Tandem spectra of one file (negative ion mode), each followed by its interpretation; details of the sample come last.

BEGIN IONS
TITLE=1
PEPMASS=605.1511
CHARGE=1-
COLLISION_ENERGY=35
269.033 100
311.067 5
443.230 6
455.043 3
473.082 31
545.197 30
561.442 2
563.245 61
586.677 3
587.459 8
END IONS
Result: Tentative composition C28H29O15-. A better scan would help confirm this. Much of the strong signal is not assigned to this ion. Retention time: 97.2 min.

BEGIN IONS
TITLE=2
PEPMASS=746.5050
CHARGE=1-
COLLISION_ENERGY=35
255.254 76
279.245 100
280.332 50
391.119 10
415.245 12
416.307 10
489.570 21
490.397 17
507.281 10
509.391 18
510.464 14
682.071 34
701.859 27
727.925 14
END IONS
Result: Tentative composition C40H74O10P-. What was isolated is the M+1 isotope of that ion. Retention time: 97.3 min.

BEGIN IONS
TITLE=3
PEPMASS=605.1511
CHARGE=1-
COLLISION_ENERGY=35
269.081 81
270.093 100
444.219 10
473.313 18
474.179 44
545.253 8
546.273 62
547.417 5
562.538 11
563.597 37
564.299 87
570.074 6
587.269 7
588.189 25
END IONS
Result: Tentative composition C28H29O15-. Much of the strong signal is not assigned to this ion. Retention time: 97.5 min.

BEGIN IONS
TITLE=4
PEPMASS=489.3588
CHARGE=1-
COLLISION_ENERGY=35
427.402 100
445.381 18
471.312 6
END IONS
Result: Tentative composition C30H49O5-. A better scan would help confirm this. Much of the strong signal is not assigned to this ion. Retention time: 97.5 min.

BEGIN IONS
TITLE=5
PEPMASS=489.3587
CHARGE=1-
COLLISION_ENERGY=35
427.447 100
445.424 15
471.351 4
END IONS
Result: Tentative composition C30H49O5-. Much of the strong signal is not assigned to this ion. Retention time: 97.5 min.

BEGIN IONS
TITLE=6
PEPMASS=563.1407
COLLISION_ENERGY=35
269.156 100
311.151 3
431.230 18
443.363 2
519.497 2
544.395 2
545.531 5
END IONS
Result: Tentative composition C26H27O14-. A better scan would help confirm this. Estimated probability 0.90. Retention time: 97.5 min.
Fragment ions: m/z 269.156 C18H21O2-

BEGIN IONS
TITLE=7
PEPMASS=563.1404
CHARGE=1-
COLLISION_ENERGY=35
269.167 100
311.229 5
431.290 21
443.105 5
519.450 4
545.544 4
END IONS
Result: Tentative composition C26H27O14-. A better scan would help confirm this. Much of the strong signal is not assigned to this ion. The spectrum may be mixed. Retention time: 97.6 min.

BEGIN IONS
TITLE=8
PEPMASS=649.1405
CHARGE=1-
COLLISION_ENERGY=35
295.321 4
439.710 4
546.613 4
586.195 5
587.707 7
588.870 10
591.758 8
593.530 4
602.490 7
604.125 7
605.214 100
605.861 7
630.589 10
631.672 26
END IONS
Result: Tentative composition C29H29O17-. Much of the strong signal is not assigned to this ion. Retention time: 97.6 min.

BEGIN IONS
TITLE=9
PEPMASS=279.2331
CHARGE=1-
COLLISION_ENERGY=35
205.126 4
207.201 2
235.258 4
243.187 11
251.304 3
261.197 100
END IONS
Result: Composition C18H31O2-; not identified further. A better scan would help confirm this. Much of the strong signal is not assigned to this ion. Retention time: 97.6 min.

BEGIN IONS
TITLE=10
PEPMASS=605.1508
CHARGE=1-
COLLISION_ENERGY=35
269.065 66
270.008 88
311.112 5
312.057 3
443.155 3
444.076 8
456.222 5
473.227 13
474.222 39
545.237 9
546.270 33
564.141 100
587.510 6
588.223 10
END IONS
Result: Tentative composition C28H29O15-. Much of the strong signal is not assigned to this ion. Retention time: 97.6 min.

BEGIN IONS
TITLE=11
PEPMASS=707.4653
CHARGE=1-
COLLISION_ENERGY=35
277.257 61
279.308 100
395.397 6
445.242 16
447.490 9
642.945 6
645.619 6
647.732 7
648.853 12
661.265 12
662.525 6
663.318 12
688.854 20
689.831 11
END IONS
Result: Tentative composition C40H68O8P-. A better scan would help confirm this. Much of the strong signal is not assigned to this ion. Retention time: 97.6 min.

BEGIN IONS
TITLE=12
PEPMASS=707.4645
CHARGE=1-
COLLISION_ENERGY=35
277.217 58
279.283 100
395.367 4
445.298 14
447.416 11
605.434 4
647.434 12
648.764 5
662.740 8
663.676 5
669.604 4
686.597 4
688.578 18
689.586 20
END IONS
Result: Tentative composition C40H68O8P-. A better scan would help confirm this. Much of the strong signal is not assigned to this ion. Retention time: 97.7 min.

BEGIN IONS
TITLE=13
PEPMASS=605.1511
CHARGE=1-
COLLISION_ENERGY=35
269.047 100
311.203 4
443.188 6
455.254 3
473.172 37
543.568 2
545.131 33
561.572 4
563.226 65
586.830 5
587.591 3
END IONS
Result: Tentative composition C28H29O15-. Retention time: 97.8 min.

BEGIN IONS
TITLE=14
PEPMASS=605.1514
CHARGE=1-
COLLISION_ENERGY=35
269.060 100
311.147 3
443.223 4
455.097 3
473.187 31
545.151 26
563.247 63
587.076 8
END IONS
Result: Tentative composition C28H29O15-. Retention time: 97.9 min.

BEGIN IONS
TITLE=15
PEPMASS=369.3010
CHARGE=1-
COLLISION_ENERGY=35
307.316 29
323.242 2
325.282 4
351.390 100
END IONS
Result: Tentative composition C22H41O4-. Much of the strong signal is not assigned to this ion. Retention time: 98.0 min.

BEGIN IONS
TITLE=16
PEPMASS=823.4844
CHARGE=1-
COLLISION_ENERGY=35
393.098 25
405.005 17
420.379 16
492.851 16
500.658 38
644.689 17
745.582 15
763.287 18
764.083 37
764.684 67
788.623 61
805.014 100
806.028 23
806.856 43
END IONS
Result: Tentative composition C44H71O14-. Much of the strong signal is not assigned to this ion. Retention time: 98.0 min.

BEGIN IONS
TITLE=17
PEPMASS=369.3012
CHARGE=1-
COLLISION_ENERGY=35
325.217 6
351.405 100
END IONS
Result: Tentative composition C22H41O4-. A better scan would help confirm this. Much of the strong signal is not assigned to this ion. Retention time: 98.0 min.

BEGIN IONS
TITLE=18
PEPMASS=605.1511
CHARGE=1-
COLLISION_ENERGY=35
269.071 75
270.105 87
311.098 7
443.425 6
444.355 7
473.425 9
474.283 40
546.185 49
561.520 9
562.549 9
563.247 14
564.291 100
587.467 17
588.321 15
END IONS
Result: Tentative composition C28H29O15-. Much of the strong signal is not assigned to this ion. Retention time: 98.1 min.

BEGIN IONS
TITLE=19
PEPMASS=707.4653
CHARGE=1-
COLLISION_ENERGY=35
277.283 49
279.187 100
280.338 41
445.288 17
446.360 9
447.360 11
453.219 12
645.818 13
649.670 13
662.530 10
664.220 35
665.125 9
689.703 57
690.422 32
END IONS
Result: Tentative composition C40H68O8P-. A better scan would help confirm this. Much of the strong signal is not assigned to this ion. Retention time: 98.1 min.

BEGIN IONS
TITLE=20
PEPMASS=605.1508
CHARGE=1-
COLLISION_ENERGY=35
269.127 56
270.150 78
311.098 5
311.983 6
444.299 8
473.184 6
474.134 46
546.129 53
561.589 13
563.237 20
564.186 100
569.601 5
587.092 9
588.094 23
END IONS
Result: Tentative composition C28H29O15-. A better scan would help confirm this. Much of the strong signal is not assigned to this ion. Retention time: 98.1 min.

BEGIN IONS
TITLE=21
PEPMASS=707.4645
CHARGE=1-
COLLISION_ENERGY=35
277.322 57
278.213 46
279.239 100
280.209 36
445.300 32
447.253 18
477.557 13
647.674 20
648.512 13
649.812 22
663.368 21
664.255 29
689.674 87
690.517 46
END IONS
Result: Tentative composition C40H68O8P-. Much of the strong signal is not assigned to this ion. Retention time: 98.2 min.

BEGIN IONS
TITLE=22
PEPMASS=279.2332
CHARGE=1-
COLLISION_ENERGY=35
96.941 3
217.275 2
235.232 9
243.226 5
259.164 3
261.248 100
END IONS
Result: Tentative composition C18H31O2-. Much of the strong signal is not assigned to this ion. Retention time: 98.2 min.

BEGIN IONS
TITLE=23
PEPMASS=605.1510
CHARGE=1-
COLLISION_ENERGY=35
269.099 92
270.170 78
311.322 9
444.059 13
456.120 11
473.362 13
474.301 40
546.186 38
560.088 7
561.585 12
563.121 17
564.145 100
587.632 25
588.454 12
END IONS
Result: Tentative composition C28H29O15-. A better scan would help confirm this. Much of the strong signal is not assigned to this ion. Retention time: 98.2 min.

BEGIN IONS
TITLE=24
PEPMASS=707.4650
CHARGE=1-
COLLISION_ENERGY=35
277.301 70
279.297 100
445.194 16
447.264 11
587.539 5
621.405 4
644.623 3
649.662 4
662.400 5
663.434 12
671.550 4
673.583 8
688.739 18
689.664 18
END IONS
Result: Tentative composition C40H68O8P-. A better scan would help confirm this. Much of the strong signal is not assigned to this ion. Retention time: 98.2 min.

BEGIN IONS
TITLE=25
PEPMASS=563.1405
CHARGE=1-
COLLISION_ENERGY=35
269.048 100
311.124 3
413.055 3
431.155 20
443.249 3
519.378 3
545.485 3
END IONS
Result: Composition C26H27O14-; not identified further. A better scan would help confirm this. Retention time: 98.2 min.

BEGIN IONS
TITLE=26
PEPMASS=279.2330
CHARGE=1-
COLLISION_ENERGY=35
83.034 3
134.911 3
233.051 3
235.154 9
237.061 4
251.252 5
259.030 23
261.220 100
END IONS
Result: Tentative composition C18H31O2-. Possibly formed in the source. Retention time: 98.3 min.

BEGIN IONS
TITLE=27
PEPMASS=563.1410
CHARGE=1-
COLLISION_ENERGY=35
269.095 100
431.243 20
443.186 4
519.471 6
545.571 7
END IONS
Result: Tentative composition C26H27O14-. A better scan would help confirm this. Retention time: 98.3 min.

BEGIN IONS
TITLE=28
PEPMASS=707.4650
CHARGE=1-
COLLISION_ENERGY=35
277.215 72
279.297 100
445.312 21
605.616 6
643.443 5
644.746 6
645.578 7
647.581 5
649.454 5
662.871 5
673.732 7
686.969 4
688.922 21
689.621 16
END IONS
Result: Tentative composition C40H68O8P-. Much of the strong signal is not assigned to this ion. Retention time: 98.3 min.

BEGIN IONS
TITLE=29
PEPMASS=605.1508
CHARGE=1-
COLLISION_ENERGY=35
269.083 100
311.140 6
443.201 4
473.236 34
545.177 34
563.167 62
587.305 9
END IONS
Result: Tentative composition C28H29O15-. A better scan would help confirm this. Much of the strong signal is not assigned to this ion. Retention time: 98.4 min.

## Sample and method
Listed for the study as a whole: Petroselinum crispum, blank sample
Instrument: LTQ-FT (Thermo Fisher Scientific)
Sample metadata: tissue: shoot; cultivar: Paramount; treatment: greenhouse grown; organism: Petroselinum crispum
Title: LC-MS analysis of parsley
Accession: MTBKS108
